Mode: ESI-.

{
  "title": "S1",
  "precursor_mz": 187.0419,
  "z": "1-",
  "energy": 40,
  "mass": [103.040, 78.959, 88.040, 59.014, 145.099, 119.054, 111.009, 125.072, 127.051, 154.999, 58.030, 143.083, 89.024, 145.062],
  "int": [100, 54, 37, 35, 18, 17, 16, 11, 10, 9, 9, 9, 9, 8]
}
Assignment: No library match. No confident formula. The spectrum may be mixed. tR 0.7 min.

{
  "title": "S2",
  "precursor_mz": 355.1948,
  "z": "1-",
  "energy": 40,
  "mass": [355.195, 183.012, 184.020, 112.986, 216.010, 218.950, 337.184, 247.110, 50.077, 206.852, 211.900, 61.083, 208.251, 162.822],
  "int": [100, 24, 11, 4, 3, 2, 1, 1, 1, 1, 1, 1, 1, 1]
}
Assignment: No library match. Formula candidates: C19H31O4S- 0.62. Top candidate: [M-H]- of C19H32O4S. Assuming C19H31O4S-: peaks explained: 337.184 C19H29O3S-, 183.012 C8H7O3S-. tR 8.4 min.

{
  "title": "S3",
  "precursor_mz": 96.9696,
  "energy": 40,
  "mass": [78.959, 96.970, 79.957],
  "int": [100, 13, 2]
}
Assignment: Tentative composition H2O4P-. Possibly formed in the source. tR 0.6 min.
Assigned peaks: 96.970 = H2O4P- (precursor) | 78.959 = O3P- (loss of H2O)

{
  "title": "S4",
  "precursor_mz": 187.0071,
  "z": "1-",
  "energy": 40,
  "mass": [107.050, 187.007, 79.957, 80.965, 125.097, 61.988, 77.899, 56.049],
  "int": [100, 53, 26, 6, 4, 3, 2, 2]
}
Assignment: Likely p-Cresol sulfate, Cc1ccc(OS(=O)(=O)O)cc1 (C7H8O4S, [M-H]-). Likely class: Organic sulfuric acids and derivatives. tR 4.1 min.
Ranked candidates for C7H8O4S [M-H]-: p-Cresol sulfate, Cc1ccc(OS(=O)(=O)O)cc1 0.73 | o-cresol sulfate, Cc1ccccc1OS(=O)(=O)O 0.05 | not listed 0.22
Assigned peaks: 187.007 = C7H7O4S- (precursor) | 107.050 = C7H7O- from *Oc1ccc(C)cc1 | 80.965 = HO3S-

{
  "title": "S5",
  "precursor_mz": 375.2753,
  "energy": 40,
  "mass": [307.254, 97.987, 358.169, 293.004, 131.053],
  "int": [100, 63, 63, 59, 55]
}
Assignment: Tentative composition C20H39O6-. Some main peaks are unassigned, so the spectrum may be mixed. tR 10.2 min.

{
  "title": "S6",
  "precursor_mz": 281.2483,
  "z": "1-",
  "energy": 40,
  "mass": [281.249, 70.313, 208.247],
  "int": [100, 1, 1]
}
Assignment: Composition C18H33O2-; not identified further. Possibly formed in the source. tR 10.3 min.

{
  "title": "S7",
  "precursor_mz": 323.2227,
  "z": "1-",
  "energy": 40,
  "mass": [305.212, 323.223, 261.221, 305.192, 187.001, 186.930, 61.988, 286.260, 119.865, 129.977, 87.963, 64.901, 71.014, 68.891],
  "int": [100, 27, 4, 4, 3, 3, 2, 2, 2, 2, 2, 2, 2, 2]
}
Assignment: Composition C19H31O4-; not identified further. A better scan would help confirm this. tR 8.1 min.
Assigned peaks: 323.223 = C19H31O4- (precursor) | 305.212 = C19H29O3- (loss of H2O)

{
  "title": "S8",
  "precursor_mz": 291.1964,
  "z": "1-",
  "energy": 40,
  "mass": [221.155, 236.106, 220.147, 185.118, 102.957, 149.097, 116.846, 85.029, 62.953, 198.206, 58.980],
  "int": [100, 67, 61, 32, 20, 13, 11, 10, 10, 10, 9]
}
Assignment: Tentative composition C18H27O3-. tR 9.0 min.
Assigned peaks: 221.155 = C14H21O2- (loss of C4H6O) | 220.147 = C14H20O2-• | 185.118 = C10H17O3- | 149.097 = C10H13O- | 85.029 = C4H5O2-

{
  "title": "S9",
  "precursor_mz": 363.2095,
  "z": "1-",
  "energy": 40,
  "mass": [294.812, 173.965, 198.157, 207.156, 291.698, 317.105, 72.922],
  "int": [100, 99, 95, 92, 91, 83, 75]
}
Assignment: Composition C22H32ClO2-; not identified further. This ion alone may not settle the call. Some main peaks are unassigned, so the spectrum may be mixed. tR 9.9 min.

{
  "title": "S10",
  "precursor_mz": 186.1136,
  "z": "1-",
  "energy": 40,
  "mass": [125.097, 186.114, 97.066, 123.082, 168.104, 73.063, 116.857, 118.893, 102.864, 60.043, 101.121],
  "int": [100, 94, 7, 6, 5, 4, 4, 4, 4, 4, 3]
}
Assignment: Tentatively 9-amino-9-oxononanoic acid, NC(=O)CCCCCCCC(=O)O (C9H17NO3, [M-H]-). tR 3.3 min.
Ranked candidates for C9H17NO3 [M-H]-: 9-amino-9-oxononanoic acid, NC(=O)CCCCCCCC(=O)O 0.59 | 8-amino-2-methyl-8-oxooctanoic acid, CC(CCCCCC(N)=O)C(=O)O 0.04 | not listed 0.37
Assigned peaks: 186.114 = C9H16NO3- (precursor) | 168.104 = C9H14NO2- (loss of H2O) | 125.097 = C8H13O- (loss of CH3NO2) | 123.082 = C8H11O- (loss of CH5NO2) | 97.066 = C6H9O- (loss of C3H7NO2)

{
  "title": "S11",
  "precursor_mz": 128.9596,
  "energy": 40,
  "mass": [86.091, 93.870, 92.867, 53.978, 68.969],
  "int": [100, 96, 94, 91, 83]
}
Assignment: Likely inorganic or metal-containing ion. tR 0.8 min.

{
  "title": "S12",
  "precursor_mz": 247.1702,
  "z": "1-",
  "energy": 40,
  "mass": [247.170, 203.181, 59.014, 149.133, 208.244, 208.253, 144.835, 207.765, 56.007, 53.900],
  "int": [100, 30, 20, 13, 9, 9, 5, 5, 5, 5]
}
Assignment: Composition C16H23O2-; not identified further. A better scan would help confirm this. tR 9.0 min.
Assigned peaks: 247.170 = C16H23O2- (precursor) | 203.181 = C15H23- (loss of CO2) | 149.133 = C11H17- (loss of C5H6O2) | 59.014 = C2H3O2-

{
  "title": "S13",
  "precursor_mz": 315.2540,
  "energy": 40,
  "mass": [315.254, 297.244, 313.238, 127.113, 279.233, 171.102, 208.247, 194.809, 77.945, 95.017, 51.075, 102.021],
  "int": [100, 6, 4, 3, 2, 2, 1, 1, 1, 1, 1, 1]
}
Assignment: [M-H]- of C18H36O4; probably 9,10-Dihydroxystearic acid, CCCCCCCCC(O)C(O)CCCCCCCC(=O)O or a near isomer. tR 8.7 min.
Ranked candidates for C18H36O4 [M-H]-: 9,10-Dihydroxystearic acid, CCCCCCCCC(O)C(O)CCCCCCCC(=O)O 0.76 | 10,11-dihydroxy stearic acid, CCCCCCCC(O)C(O)CCCCCCCCC(=O)O 0.03 | not listed 0.21
Assigned peaks: 315.254 = C18H35O4- (precursor) | 297.244 = C18H33O3- (loss of H2O) | 279.233 = C18H31O2- (loss of 2 H2O) | 171.102 = C9H15O3- | 127.113 = C8H15O-

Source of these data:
Organism: Mus musculus
Mass spectrometer: Thermo Q Exactive HF hybrid Orbitrap
Study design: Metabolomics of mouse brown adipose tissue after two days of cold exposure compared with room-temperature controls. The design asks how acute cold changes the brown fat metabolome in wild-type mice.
Treatment: cold exposure 4 C
Time: 2 days
Material: brown adipose tissue
Method: negative mode, BEH C18
Genotype: wild type
Title: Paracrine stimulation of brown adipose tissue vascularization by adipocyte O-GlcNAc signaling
